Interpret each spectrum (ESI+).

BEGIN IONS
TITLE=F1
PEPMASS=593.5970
90.9823 4
149.0203 5
158.9671 7
184.9777 4
190.9754 5
197.9879 9
204.0204 4
217.0987 4
252.9627 4
254.8814 3
276.9506 3
309.3287 17
310.3112 100 C20H40NO+
311.3083 14
312.3309 3
312.9955 3
322.0242 5
324.8965 3
327.0723 3
327.3340 10
340.3745 6
373.2039 5
395.0183 3
454.9707 3
458.8473 4
460.9427 3
472.2406 3
496.3452 3
506.3371 3
590.0349 4
590.3459 3
590.5126 5
590.5552 4
590.7286 4
591.3732 4
593.5955 28 C38H77N2O2+ precursor
END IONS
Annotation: C38H77N2O2+; most likely C38H76N2O2 as [M+H]+. No structure assigned. Estimated probability 0.75. RT = 10.8 min.
Candidates for C38H76N2O2 [M+H]+, with the chance of each: CCCCCCCCCCCCCCCCCC(=O)NCCNC(=O)CCCCCCCCCCCCCCCCC 43%; CC(C)CCCCCCCCCCCCCCC(=O)NCCNC(=O)CCCCCCCCCCCCCCC(C)C 11%; none of these 46%

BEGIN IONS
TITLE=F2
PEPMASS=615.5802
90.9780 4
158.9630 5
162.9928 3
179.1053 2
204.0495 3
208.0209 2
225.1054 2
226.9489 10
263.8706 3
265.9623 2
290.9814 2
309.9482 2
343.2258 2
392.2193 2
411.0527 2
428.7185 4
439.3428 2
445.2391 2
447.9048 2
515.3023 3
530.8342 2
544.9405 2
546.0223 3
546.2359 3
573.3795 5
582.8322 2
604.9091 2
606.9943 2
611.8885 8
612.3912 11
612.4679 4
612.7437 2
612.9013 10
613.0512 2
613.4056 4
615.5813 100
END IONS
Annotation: Best ion formula, uncertain: C38H76N2NaO2+. This ion alone may not settle the call. RT = 10.8 min

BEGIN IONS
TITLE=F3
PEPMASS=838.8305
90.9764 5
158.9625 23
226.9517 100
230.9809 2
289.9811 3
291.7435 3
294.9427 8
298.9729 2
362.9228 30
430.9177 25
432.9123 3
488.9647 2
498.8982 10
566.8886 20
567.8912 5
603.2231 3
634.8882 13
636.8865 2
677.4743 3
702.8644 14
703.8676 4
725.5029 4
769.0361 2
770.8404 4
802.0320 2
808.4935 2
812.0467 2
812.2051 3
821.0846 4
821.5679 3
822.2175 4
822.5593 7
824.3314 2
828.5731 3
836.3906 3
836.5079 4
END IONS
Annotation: Likely salt cluster ion: C9H8O17F12P2Na7+. This scan alone may not settle the call. Estimated probability 0.74. RT = 10.8 min

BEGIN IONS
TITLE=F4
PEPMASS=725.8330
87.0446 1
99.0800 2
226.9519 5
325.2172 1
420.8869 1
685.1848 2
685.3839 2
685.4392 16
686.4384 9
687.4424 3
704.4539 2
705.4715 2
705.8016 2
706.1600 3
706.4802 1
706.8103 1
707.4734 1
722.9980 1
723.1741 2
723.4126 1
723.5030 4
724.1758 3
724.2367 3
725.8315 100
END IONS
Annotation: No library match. Formula: undetermined. By mass alone: 99.0800 C6H11O+, 87.0446 C4H7O2+. RT = 10.8 min

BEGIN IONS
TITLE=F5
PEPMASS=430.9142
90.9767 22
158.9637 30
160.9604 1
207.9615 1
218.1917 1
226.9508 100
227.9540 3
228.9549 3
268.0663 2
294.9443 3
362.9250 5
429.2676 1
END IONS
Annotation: Likely inorganic or metal-containing ion. Estimated probability 0.80. RT = 11.1 min

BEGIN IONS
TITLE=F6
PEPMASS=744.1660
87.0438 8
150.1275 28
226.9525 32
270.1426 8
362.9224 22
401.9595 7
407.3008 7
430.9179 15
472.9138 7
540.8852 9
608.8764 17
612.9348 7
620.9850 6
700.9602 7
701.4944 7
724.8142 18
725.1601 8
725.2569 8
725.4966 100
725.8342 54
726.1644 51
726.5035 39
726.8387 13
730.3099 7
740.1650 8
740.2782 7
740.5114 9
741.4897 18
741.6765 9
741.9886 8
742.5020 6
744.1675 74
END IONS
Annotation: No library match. Formula: undetermined. By mass alone: 150.1275 C10H16N+, 87.0438 C4H7O2+. RT = 10.9 min

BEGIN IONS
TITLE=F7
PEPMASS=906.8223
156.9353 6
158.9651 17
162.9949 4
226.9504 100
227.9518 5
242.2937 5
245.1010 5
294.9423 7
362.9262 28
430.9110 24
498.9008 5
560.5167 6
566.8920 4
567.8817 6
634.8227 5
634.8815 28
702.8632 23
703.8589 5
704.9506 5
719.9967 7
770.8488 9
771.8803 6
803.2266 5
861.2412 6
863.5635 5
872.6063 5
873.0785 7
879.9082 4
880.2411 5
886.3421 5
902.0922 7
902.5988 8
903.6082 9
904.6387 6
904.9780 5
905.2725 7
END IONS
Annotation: Likely salt cluster ion: C13H13O26Na14+. This scan alone may not settle the call. Estimated probability 0.88. RT = 10.8 min

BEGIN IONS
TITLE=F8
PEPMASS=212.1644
82.0634 1
123.1228 2
130.0860 100 C6H12NO2+ (loss of C6H10)
131.0879 7
134.0986 1
152.0049 1
153.1659 2
154.1615 1
156.1017 1
164.8935 1
168.0987 1
170.1899 5
198.0869 1
212.1637 58 C12H22NO2+ precursor
END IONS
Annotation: C12H22NO2+; most likely C12H21NO2 as [M+H]+. No structure assigned. This scan alone may not settle the call. Estimated probability 0.83. RT = 11.0 min

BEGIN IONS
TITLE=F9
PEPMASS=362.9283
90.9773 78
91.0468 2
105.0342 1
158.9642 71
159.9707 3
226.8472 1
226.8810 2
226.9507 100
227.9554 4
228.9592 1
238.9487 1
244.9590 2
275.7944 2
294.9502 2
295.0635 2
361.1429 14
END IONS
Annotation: Likely inorganic or metal-containing ion. Estimated probability 0.80. RT = 10.8 min

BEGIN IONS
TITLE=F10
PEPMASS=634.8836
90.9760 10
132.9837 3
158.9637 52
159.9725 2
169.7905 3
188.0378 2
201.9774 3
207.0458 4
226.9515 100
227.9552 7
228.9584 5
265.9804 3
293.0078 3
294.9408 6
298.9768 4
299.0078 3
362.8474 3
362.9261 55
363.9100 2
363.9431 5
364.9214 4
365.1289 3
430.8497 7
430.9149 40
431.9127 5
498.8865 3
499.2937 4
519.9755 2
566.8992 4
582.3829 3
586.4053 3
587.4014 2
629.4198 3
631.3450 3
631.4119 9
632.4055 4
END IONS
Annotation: Likely inorganic or metal-containing ion. Estimated probability 0.80. RT = 10.9 min

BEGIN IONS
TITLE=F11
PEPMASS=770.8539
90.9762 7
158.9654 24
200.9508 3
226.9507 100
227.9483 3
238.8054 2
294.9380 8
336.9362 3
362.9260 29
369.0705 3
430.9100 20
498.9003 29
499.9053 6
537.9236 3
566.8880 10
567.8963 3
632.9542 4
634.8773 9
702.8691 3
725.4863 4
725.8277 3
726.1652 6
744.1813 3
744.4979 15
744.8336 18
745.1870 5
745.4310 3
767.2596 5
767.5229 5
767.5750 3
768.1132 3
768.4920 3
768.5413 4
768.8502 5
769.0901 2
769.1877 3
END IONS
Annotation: Likely salt cluster ion: C11H7O18F6Na10+. Estimated probability 0.79. RT = 11.0 min

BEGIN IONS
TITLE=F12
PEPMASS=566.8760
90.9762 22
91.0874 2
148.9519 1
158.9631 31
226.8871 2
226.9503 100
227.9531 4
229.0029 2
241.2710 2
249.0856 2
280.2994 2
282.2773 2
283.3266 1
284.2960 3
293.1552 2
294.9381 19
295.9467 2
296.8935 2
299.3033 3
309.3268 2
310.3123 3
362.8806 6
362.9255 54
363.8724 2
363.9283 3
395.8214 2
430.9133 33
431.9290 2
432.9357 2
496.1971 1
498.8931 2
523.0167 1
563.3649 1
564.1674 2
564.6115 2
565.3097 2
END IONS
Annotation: Likely inorganic or metal-containing ion. Estimated probability 0.80. RT = 10.7 min

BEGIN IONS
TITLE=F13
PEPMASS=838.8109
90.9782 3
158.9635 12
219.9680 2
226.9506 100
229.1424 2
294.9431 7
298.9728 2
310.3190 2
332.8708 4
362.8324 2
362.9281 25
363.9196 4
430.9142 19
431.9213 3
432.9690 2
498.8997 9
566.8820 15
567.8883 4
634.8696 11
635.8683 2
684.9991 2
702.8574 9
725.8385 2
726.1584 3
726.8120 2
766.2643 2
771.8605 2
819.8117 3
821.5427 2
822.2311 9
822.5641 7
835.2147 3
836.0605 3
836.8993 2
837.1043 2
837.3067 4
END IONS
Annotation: Likely salt cluster ion: C9H11N2O25Na11K+. Estimated probability 0.62. RT = 10.9 min

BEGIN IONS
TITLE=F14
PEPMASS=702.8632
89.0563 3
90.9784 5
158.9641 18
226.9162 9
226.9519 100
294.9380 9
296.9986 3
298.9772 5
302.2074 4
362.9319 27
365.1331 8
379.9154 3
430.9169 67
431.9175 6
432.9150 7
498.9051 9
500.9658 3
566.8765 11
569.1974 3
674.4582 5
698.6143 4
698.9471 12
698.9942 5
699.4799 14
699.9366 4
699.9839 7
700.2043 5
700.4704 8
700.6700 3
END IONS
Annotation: Likely salt cluster ion: C10H6O16F6Na9+. This scan alone may not settle the call. Estimated probability 0.89. RT = 10.8 min

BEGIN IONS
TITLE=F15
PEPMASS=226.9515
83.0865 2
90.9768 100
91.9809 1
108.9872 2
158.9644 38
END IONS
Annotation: Likely inorganic or metal-containing ion. Estimated probability 0.80. RT = 11.0 min

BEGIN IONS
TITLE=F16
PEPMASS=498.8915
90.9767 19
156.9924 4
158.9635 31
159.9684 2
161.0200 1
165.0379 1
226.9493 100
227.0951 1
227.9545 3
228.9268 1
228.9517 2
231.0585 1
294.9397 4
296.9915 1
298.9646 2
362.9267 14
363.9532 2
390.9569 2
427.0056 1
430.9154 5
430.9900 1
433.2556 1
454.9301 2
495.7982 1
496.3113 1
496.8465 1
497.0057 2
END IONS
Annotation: Likely inorganic or metal-containing ion. Estimated probability 0.80. RT = 10.7 min

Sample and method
Organism: Homo sapiens
MS platform: maXis
This injection: material: feces
Dataset: Danone fermentation study
Tags: fecal, fermentation, fermented foods
